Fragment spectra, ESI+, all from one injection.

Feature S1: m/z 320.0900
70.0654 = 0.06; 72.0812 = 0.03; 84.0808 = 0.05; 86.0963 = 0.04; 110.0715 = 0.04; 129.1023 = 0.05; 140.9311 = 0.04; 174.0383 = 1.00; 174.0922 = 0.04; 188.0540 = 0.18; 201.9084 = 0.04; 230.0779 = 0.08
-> Fragments with one fitting formula: 84.0808 C5H10N+, 70.0654 C4H8N+. RT 0.5 min.

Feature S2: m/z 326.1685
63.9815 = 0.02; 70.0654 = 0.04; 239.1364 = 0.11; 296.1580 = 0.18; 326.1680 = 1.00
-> Tentative composition C13H25N3NaO5+. Estimated probability 0.80. RT 2.3 min.
Annotated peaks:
70.0654 C4H8N+
239.1364 C10H20N2NaO3+ (loss of C3H5NO2)
296.1580 C12H23N3NaO4+ (loss of CH2O)
326.1680 C13H25N3NaO5+ (precursor)

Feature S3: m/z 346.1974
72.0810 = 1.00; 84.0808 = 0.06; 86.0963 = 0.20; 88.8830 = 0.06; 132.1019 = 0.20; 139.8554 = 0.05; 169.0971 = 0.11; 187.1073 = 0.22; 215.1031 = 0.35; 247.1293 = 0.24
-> Tentatively Val-Asp-Ile, CCC(C)C(NC(=O)C(CC(=O)O)NC(=O)C(N)C(C)C)C(=O)O or a related isomer (C15H27N3O6, [M+H]+). Likely class: Polypeptides. Estimated probability 0.52. RT 2.3 min.
Annotated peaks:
72.0810 C4H10N+
84.0808 C5H10N+
86.0963 C5H12N+
132.1019 C6H14NO2+
169.0971 C8H13N2O2+
187.1073 C8H15N2O3+
215.1031 C9H15N2O4+
247.1293 C10H19N2O5+ (loss of C5H9NO)
Possible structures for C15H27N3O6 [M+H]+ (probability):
Val-Asp-Ile, CCC(C)C(NC(=O)C(CC(=O)O)NC(=O)C(N)C(C)C)C(=O)O: 0.15
Val-Asp-Leu, CC(C)CC(NC(=O)C(CC(=O)O)NC(=O)C(N)C(C)C)C(=O)O: 0.06
none of these: 0.79

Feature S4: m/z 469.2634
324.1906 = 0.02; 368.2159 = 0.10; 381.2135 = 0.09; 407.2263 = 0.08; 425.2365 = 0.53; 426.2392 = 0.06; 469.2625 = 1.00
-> Likely formula C20H38N4O7 ([M+Na]+, ion C20H38N4NaO7+). This ion alone may not settle the call. Estimated probability 0.76. RT 2.5 min.
Annotated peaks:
368.2159 C16H31N3NaO5+
381.2135 C18H29N4O5+ (loss of C2H9NaO2)
407.2263 C18H32N4NaO5+ (loss of C2H6O2)
425.2365 C18H34N4NaO6+ (loss of C2H4O)
469.2625 C20H38N4NaO7+ (precursor)

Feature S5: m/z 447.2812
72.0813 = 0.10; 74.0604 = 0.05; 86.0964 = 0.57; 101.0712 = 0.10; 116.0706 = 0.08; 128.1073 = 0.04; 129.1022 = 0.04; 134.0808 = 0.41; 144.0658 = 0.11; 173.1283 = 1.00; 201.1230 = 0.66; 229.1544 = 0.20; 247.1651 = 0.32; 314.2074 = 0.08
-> Likely formula C20H38N4O7 ([M+H]+, ion C20H39N4O7+). Estimated probability 0.82. RT 2.5 min.
Annotated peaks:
72.0813 C4H10N+
74.0604 C3H8NO+
86.0964 C5H12N+
101.0712 C4H9N2O+
116.0706 C5H10NO2+
129.1022 C6H13N2O+
134.0808 C5H12NO3+
144.0658 C6H10NO3+
173.1283 C8H17N2O2+
201.1230 C9H17N2O3+
229.1544 C11H21N2O3+
247.1651 C11H23N2O4+
314.2074 C15H28N3O4+

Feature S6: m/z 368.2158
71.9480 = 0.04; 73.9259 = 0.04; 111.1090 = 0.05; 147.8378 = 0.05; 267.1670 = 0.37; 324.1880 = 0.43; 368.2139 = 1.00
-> Likely formula C16H31N3O5 ([M+Na]+, ion C16H31N3NaO5+). This scan alone may not settle the call. Estimated probability 0.86. RT 2.9 min.
Annotated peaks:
267.1670 C12H24N2NaO3+
324.1880 C14H27N3NaO4+ (loss of C2H4O)
368.2139 C16H31N3NaO5+ (precursor)

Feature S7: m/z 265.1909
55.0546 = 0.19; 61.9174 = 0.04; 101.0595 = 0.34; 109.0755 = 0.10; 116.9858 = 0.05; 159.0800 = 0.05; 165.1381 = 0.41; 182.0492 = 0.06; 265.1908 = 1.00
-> Tentative composition C15H25N2O2+. Estimated probability 0.63. RT 3.0 min.
Annotated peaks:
55.0546 C4H7+
101.0595 C5H9O2+
109.0755 C6H9N2+
165.1381 C10H17N2+
265.1908 C15H25N2O2+ (precursor)

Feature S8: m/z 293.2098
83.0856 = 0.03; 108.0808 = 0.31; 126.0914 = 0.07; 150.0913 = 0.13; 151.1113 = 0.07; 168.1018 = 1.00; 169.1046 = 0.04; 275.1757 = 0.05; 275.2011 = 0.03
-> Fragments with one fitting formula: 151.1113 C10H15O+. RT 3.7 min.

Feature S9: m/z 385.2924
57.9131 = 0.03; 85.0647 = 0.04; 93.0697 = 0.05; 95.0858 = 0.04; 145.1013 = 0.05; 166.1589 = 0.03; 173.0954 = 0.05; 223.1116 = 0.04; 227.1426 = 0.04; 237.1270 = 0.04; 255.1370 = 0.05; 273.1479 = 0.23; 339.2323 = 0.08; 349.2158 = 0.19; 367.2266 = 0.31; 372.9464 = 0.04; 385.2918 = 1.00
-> Fragments with one fitting formula: 166.1589 C11H20N+, 145.1013 C11H13+, 95.0858 C7H11+, 93.0697 C7H9+, 85.0647 C5H9O+. RT 3.9 min.

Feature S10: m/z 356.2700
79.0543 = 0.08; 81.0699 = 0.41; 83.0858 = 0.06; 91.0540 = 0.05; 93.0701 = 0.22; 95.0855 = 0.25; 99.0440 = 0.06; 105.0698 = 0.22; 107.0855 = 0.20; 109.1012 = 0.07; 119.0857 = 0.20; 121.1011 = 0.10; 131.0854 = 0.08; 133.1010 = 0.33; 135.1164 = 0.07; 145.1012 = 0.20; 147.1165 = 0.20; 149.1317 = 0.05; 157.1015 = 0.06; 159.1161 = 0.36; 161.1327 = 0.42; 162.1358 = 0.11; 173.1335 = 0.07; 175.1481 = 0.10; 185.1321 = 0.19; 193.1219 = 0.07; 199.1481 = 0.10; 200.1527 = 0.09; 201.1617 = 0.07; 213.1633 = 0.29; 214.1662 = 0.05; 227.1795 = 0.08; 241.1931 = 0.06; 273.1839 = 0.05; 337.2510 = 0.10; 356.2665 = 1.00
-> Fragments with one fitting formula: 161.1327 C12H17+, 159.1161 C12H15+, 157.1015 C12H13+, 147.1165 C11H15+, 145.1012 C11H13+, 135.1164 C10H15+, 133.1010 C10H13+, 131.0854 C10H11+, 121.1011 C9H13+, 119.0857 C9H11+, 109.1012 C8H13+, 107.0855 C8H11+, 105.0698 C8H9+, 99.0440 C5H7O2+, 95.0855 C7H11+, 93.0701 C7H9+, 91.0540 C7H7+, 83.0858 C6H11+, 81.0699 C6H9+, 79.0543 C6H7+. RT 4.3 min.

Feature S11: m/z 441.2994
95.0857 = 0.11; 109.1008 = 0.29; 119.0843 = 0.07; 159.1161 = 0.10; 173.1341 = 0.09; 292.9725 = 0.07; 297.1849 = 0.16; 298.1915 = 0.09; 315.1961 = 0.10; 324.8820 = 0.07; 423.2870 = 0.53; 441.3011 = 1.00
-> Tentative composition C28H41O4+. Estimated probability 0.86. RT 5.0 min.
Annotated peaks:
95.0857 C7H11+
109.1008 C8H13+
159.1161 C12H15+
297.1849 C20H25O2+
298.1915 C20H26O2+•
315.1961 C20H27O3+
441.3011 C28H41O4+ (precursor)

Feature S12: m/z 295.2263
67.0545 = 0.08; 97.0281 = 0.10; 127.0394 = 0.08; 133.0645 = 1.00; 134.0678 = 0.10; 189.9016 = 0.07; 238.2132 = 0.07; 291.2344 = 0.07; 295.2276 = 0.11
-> Likely formula C18H30O3 ([M+H]+, ion C18H31O3+). Estimated probability 0.81. RT 5.5 min.
Annotated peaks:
67.0545 C5H7+
97.0281 C5H5O2+
127.0394 C6H7O3+
133.0645 C9H9O+
295.2276 C18H31O3+ (precursor)

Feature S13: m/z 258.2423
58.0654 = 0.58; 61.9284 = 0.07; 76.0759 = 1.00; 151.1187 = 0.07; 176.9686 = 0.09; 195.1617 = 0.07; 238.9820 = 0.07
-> Tentatively Lauric isopropanolamide, CCCCCCCCCCCC(=O)NCC(C)O or a related isomer (C15H31NO2, [M+H]+). Estimated probability 0.59. RT 5.9 min.
Annotated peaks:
58.0654 C3H8N+
76.0759 C3H10NO+
Possible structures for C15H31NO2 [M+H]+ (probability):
Lauric isopropanolamide, CCCCCCCCCCCC(=O)NCC(C)O: 0.59
none of these: 0.41

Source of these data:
Species: Rattus
MS platform: Q Exactive
Study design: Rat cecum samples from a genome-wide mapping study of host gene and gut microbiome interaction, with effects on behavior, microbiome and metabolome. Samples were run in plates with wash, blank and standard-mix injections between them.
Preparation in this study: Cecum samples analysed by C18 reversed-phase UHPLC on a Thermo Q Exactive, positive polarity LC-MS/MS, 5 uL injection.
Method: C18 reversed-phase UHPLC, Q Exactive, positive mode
Material: cecum
Project: SEED - Rat Cecum
Tags: SEED, CMI, rat, cecum
Repository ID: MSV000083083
